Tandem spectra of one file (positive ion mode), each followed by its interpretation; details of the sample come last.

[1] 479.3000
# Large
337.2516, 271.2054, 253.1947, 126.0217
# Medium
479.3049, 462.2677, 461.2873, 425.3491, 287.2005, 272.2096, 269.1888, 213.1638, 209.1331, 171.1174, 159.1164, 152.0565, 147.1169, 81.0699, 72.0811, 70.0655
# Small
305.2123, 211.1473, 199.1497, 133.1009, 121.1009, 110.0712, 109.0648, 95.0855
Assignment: Likely formula C27H42O7 ([M+H]+, ion C27H43O7+). Likely class: Steroids and steroid derivatives. This scan alone may not settle the call. (p = 0.82). Eluted at 3.9 min.
Assigned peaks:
- 81.0699: C6H9+
- 95.0855: C7H11+
- 109.0648: C7H9O+
- 121.1009: C9H13+
- 133.1009: C10H13+
- 147.1169: C11H15+
- 159.1164: C12H15+
- 171.1174: C13H15+
- 209.1331: C16H17+
- 211.1473: C16H19+
- 213.1638: C16H21+
- 253.1947: C19H25+
- 269.1888: C19H25O+
- 271.2054: C19H27O+
- 287.2005: C19H27O2+
- 337.2516: C24H33O+
- 479.3049: precursor

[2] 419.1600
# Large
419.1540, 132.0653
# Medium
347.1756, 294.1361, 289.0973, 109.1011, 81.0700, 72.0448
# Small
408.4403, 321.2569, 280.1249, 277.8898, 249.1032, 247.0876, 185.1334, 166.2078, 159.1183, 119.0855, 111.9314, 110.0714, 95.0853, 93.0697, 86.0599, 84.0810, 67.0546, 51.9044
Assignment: Small ions: 132.0653 C5H10NO3+, 119.0855 C9H11+, 110.0714 C5H8N3+, 109.1011 C8H13+, 95.0853 C7H11+, 93.0697 C7H9+, 86.0599 C4H8NO+, 84.0810 C5H10N+, 81.0700 C6H9+, 72.0448 C3H6NO+, 67.0546 C5H7+. Eluted at 3.9 min.

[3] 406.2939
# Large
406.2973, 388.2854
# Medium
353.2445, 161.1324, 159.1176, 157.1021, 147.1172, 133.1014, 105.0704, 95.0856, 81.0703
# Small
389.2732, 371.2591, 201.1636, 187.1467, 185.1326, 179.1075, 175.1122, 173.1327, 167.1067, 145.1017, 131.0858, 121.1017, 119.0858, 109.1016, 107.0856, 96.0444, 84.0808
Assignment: Small ions: 173.1327 C13H17+, 161.1324 C12H17+, 147.1172 C11H15+, 145.1017 C11H13+, 133.1014 C10H13+, 131.0858 C10H11+, 121.1017 C9H13+, 119.0858 C9H11+, 109.1016 C8H13+, 107.0856 C8H11+, 105.0704 C8H9+, 96.0444 C5H6NO+, 95.0856 C7H11+, 84.0808 C5H10N+, 81.0703 C6H9+. Eluted at 3.9 min.

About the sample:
Organism: Mus musculus
Acquired on: Q Exactive
Study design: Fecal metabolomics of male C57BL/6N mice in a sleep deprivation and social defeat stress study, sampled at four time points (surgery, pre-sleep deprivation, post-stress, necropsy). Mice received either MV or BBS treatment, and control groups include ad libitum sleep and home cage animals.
Sample metadata: extract: methanol-water (1:1); treatment: MV; material: stool; strain: C57BL/6N; time: surgery; latitude and longitude as deposited: 42.06 N, 87.67 W; sleep: ad libitum; method: C18 reverse phase, positive mode, Q Exactive
Title: ONR Primary - Stool
Keywords: sleep, GNPS, ONR, Stool, Metabolomics
Repository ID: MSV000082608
